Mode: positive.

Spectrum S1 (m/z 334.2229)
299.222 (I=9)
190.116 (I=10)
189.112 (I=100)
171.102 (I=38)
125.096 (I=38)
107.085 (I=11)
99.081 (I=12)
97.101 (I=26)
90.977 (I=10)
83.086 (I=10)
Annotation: Best ion formula, uncertain: C16H32NO6+. This spectrum alone may not be enough to confirm it. (p = 0.66). Retention time: 266 s.
Assigned peaks: 189.112 C9H17O4+; 171.102 C9H15O3+; 125.096 C8H13O+; 107.085 C8H11+; 99.081 C6H11O+; 97.101 C7H13+; 83.086 C6H11+

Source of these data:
Sample origin: Homo sapiens
MS platform: Q Exactive
Material: human milk
Accession: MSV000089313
